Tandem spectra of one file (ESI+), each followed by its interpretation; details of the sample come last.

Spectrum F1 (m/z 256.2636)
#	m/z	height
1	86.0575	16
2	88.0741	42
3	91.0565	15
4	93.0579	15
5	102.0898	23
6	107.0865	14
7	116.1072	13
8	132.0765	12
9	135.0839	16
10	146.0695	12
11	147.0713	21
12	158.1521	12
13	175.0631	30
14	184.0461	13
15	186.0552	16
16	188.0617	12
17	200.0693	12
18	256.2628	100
Ion C16H34NO+, likely [M+H]+ of C16H33NO; structure open. Some main peaks are unassigned, so the spectrum may be mixed. Elutes at 8.3 min.

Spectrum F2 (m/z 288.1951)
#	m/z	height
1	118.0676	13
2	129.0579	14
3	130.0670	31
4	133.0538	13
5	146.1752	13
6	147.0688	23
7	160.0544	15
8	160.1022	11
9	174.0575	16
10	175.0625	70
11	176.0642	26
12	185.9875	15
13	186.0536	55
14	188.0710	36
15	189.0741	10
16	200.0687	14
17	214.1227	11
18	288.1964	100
Ion formula C18H26NO2+; adduct and structure open. Some main peaks are unassigned, so the spectrum may be mixed. Elutes at 8.3 min.

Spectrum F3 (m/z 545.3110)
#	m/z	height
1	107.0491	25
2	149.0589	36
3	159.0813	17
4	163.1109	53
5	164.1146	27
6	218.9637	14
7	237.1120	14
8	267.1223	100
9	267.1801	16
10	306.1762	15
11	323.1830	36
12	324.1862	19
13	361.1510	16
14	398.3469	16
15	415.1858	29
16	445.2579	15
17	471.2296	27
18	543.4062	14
Tentative composition C31H45O8+. Elutes at 8.5 min.
Assigned peaks: m/z 107.0491 C7H7O+ | m/z 149.0589 C9H9O2+ | m/z 159.0813 C11H11O+ | m/z 163.1109 C11H15O+ | m/z 237.1120 C13H17O4+ | m/z 267.1223 C14H19O5+ | m/z 267.1801 C12H27O6+ | m/z 323.1830 C18H27O5+ | m/z 445.2579 C26H37O6+
Structure candidates for C31H44O8 [M+H]+, most likely first: CC(C)(C)c1cc(CCC(=O)OCC(CO)(CO)COC(=O)CCc2ccc(O)c(C(C)(C)C)c2)ccc1O 20% | not listed 80%

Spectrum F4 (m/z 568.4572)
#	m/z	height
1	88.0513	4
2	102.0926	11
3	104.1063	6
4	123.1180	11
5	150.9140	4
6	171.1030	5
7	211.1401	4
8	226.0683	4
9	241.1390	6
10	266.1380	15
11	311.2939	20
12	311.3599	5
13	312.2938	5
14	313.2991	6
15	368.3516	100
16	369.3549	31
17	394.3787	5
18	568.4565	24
Ion C33H62NO6+, likely [M+H]+ of C33H61NO6; structure open. Elutes at 8.6 min.
Assigned peaks: m/z 102.0926 C5H12NO+ | m/z 104.1063 C5H14NO+ | m/z 123.1180 C9H15+ | m/z 171.1030 C9H15O3+ | m/z 266.1380 C14H20NO4+ | m/z 311.2939 C20H39O2+ | m/z 368.3516 C23H46NO2+ | m/z 568.4565 C33H62NO6+ (precursor)
Structure candidates for C33H61NO6 [M+H]+, most likely first: CCCCCCCCCCCCCCCCCC(=O)OCCN1C(C)(C)CC(OC(=O)CCC(=O)O)CC1(C)C (in silico) 22% | not listed 78%

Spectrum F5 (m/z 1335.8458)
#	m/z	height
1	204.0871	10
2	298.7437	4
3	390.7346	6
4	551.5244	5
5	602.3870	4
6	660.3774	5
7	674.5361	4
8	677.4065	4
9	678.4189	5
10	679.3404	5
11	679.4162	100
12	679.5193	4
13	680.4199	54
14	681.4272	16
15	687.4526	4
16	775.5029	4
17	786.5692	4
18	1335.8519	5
Tentative composition C78H120NaO16+. This ion alone may not settle the call. Some main peaks are unassigned, so the spectrum may be mixed. Elutes at 8.6 min.

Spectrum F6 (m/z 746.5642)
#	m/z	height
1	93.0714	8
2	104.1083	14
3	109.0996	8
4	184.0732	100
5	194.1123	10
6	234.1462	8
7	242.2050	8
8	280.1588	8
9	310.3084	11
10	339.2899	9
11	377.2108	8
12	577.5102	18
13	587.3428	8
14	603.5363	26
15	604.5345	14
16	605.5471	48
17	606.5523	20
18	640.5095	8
Tentative composition C41H81NO8P+. Likely class: Glycerophospholipids. Elutes at 8.8 min.
Assigned peaks: m/z 104.1083 C5H14NO+ | m/z 184.0732 C5H15NO4P+ | m/z 310.3084 C20H40NO+ | m/z 339.2899 C21H39O3+ | m/z 603.5363 C39H71O4+ | m/z 605.5471 C39H73O4+

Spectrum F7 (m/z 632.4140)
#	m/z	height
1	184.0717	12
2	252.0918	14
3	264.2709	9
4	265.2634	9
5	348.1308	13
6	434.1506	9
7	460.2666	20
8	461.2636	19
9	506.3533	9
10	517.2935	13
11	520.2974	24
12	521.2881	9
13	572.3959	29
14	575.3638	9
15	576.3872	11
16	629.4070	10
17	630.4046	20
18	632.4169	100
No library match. No formula scored well. Precursor loses C2H4O2 to 572.3959. Elutes at 8.9 min.

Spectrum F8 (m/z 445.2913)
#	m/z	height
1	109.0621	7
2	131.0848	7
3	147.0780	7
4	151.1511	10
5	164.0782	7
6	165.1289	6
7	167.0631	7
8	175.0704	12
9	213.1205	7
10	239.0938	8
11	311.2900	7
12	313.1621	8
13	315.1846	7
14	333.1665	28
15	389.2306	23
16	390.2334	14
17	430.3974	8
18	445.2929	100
Tentative composition C25H42NaO5+. This ion alone may not settle the call. Elutes at 9.0 min.

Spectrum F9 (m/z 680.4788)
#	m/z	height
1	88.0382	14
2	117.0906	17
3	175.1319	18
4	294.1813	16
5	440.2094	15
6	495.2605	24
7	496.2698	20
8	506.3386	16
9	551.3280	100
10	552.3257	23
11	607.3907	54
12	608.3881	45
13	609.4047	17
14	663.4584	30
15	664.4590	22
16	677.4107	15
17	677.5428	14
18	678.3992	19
Tentative composition C42H67NO4P+. Elutes at 9.1 min.
Assigned peaks: m/z 294.1813 C13H29NO4P+ | m/z 506.3386 C29H49NO4P+ | m/z 551.3280 C34H48O4P+ | m/z 552.3257 C33H47NO4P+ | m/z 607.3907 C38H56O4P+ (loss of C4H11N) | m/z 608.3881 C37H55NO4P+ (loss of C5H12) | m/z 609.4047 C38H58O4P+ (loss of C4H9N) | m/z 663.4584 C42H64O4P+ (loss of NH3)

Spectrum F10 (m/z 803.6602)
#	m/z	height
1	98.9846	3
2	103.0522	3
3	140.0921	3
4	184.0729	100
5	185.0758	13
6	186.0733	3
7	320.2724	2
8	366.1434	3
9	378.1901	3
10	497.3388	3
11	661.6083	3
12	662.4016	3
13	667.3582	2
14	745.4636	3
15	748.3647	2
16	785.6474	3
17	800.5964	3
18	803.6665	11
Tentative composition C45H92N2O7P+. Elutes at 9.2 min.
Assigned peaks: m/z 184.0729 C5H15NO4P+ | m/z 803.6665 C45H92N2O7P+ (precursor)

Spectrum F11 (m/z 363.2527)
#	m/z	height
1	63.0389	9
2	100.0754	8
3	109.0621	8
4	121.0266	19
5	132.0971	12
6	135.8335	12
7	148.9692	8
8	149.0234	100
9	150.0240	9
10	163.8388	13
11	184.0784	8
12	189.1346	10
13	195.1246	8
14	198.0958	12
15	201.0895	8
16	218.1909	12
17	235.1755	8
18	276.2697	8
Tentatively Diheptyl phthalate, CCCCCCCOC(=O)c1ccccc1C(=O)OCCCCCCC or a related isomer (C22H34O4, [M+H]+). Likely class: Benzene and substituted derivatives. Elutes at 9.3 min.
Assigned peaks: m/z 149.0234 C8H5O3+
Structure candidates for C22H34O4 [M+H]+, most likely first: Diheptyl phthalate, CCCCCCCOC(=O)c1ccccc1C(=O)OCCCCCCC 30% | Diisoheptyl phthalate, CC(C)CCCCOC(=O)c1ccccc1C(=O)OCCCCC(C)C 5% | not listed 65%

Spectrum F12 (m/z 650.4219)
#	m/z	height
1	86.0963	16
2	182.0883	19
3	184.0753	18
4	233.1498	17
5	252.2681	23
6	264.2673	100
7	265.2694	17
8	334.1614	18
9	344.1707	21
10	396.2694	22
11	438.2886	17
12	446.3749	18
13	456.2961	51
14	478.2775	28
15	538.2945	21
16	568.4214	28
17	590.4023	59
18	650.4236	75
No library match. No formula scored well. Precursor loses C2H4O2 to 590.4023. Fragments with one fitting formula: 86.0963 C5H12N+. Elutes at 9.3 min.

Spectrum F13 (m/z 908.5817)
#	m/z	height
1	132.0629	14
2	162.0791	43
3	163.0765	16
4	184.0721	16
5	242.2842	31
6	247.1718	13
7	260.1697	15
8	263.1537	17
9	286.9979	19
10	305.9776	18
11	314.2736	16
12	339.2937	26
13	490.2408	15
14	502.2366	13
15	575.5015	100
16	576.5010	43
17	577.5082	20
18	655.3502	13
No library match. No formula scored well. Elutes at 9.3 min.

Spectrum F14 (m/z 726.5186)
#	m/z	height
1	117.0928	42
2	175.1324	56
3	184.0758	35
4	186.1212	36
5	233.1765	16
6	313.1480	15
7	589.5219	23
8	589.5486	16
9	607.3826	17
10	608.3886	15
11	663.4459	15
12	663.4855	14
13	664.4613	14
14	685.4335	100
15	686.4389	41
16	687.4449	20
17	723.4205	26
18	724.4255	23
Tentative composition C39H78KNO6P+. This ion alone may not settle the call. Some main peaks are unassigned, so the spectrum may be mixed. Elutes at 9.4 min.

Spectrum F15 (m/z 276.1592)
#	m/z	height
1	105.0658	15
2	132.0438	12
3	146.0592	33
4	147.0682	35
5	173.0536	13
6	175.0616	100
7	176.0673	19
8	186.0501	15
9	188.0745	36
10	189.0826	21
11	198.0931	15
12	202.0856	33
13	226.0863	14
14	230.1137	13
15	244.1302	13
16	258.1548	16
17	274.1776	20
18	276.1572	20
Ion C16H22NO3+, likely [M+H]+ of C16H21NO3; structure open. Some main peaks are unassigned, so the spectrum may be mixed. Elutes at 9.5 min.

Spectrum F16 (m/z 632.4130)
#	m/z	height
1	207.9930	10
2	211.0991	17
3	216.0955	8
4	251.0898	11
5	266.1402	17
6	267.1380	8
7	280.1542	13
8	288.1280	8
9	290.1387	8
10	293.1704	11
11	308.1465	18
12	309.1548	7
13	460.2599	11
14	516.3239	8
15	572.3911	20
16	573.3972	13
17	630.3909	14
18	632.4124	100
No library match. No formula scored well. Precursor loses C2H4O2 to 572.3911. Elutes at 9.5 min.

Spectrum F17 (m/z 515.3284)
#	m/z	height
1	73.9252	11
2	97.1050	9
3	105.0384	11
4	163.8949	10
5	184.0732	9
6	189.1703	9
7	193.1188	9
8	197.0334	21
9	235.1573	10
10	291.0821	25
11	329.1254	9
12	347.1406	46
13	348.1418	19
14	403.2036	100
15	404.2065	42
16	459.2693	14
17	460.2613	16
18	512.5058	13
Tentative composition C31H48O4P+. Elutes at 9.6 min.

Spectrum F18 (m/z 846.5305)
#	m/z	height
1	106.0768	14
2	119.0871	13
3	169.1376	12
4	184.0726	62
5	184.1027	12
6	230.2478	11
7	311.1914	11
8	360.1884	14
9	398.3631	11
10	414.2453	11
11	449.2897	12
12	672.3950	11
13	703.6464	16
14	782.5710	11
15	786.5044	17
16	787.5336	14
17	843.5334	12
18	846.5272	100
Tentative composition C45H78NNaO10P+. This ion alone may not settle the call. Elutes at 9.7 min.
Assigned peaks: m/z 230.2478 C14H32NO+ | m/z 398.3631 C24H48NO3+ | m/z 672.3950 C36H60NNaO7P+ | m/z 786.5044 C43H74NNaO8P+ (loss of C2H4O2) | m/z 846.5272 C45H78NNaO10P+ (precursor)

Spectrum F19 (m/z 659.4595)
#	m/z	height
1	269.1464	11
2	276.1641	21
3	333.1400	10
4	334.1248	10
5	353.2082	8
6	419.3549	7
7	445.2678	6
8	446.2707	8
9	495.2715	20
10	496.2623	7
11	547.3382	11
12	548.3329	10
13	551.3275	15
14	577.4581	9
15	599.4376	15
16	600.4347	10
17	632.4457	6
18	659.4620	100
Ion C36H64N2NaO7+, likely [M+Na]+ of C36H64N2O7; structure open. This scan alone may not settle the call. Elutes at 9.7 min.
Assigned peaks: m/z 269.1464 C11H22N2NaO4+ | m/z 419.3549 C27H47O3+ | m/z 445.2678 C23H38N2NaO5+ | m/z 547.3382 C28H48N2NaO7+ | m/z 599.4376 C34H60N2NaO5+ (loss of C2H4O2) | m/z 632.4457 C35H63NNaO7+ (loss of HCN) | m/z 659.4620 C36H64N2NaO7+ (precursor)

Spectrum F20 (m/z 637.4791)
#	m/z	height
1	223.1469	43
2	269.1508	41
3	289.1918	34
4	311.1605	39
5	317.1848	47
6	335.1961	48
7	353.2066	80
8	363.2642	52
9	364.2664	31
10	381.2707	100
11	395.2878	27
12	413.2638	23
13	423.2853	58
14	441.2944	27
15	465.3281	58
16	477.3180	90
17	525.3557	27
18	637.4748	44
Tentative composition C36H65N2O7+. This ion alone may not settle the call. Elutes at 9.8 min.
Assigned peaks: m/z 223.1469 C17H19+ | m/z 269.1508 C13H21N2O4+ | m/z 289.1918 C17H25N2O2+ | m/z 311.1605 C15H23N2O5+ | m/z 317.1848 C18H25N2O3+ | m/z 335.1961 C18H27N2O4+ | m/z 353.2066 C18H29N2O5+ | m/z 363.2642 C21H35N2O3+ | m/z 364.2664 C18H38NO6+ | m/z 413.2638 C21H37N2O6+ | m/z 423.2853 C23H39N2O5+ | m/z 441.2944 C23H41N2O6+ | m/z 477.3180 C28H45O6+ | m/z 525.3557 C28H49N2O7+ | m/z 637.4748 C36H65N2O7+ (precursor)

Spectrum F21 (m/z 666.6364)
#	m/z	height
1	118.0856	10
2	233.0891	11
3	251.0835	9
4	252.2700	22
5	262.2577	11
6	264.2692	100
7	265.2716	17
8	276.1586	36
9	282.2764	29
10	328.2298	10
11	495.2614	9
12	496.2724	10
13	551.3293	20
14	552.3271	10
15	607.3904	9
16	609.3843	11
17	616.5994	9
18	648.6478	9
Likely the lipid Cer 42:1;O3 (C42H83NO4, [M+H]+). Elutes at 9.9 min.

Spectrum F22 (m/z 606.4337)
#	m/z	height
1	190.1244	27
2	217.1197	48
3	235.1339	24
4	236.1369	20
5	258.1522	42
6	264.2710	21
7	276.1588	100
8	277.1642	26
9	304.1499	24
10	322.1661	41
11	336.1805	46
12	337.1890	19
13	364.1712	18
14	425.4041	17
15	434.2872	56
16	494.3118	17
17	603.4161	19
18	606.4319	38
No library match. No formula scored well. Elutes at 9.9 min.

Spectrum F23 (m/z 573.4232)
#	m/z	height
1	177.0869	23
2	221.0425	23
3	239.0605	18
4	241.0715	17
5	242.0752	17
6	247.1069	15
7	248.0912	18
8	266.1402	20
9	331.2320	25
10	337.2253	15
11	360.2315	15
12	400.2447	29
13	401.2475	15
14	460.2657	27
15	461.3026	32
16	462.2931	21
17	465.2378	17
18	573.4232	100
Tentative composition C32H58N2NaO5+. This ion alone may not settle the call. Elutes at 9.9 min.
Assigned peaks: m/z 177.0869 C6H13N2O4+ | m/z 221.0425 C9H10NaO5+ | m/z 266.1402 C14H20NO4+ | m/z 400.2447 C22H35NNaO4+ | m/z 461.3026 C24H42N2NaO5+ | m/z 573.4232 C32H58N2NaO5+ (precursor)

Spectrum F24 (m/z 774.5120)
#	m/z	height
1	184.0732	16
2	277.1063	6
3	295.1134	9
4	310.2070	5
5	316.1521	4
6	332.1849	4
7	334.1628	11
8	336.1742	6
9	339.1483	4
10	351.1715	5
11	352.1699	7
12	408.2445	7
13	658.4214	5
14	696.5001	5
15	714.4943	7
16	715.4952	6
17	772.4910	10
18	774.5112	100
Tentative composition C44H73NO8P+. This scan alone may not settle the call. Elutes at 10.1 min.
Assigned peaks: m/z 184.0732 C5H15NO4P+ | m/z 295.1134 C22H15O+ | m/z 658.4214 C38H61NO6P+ | m/z 774.5112 C44H73NO8P+ (precursor)

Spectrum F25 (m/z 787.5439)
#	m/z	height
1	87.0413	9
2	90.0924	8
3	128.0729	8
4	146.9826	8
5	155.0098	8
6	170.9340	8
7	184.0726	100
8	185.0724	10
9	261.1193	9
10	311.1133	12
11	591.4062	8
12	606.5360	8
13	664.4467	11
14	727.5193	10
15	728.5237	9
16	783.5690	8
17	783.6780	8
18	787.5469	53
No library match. No formula scored well. Precursor loses C2H4O2 to 727.5193. Fragments with one fitting formula: 90.0924 C4H12NO+. Elutes at 10.2 min.

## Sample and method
Organism listed for the study: Homo sapiens
MS platform: maXis
Study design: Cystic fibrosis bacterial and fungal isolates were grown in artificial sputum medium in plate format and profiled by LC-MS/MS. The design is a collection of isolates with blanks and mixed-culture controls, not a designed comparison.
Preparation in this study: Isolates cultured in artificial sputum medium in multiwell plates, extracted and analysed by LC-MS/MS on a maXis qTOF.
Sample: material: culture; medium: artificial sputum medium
Dataset: CF Strains ASM Media
MassIVE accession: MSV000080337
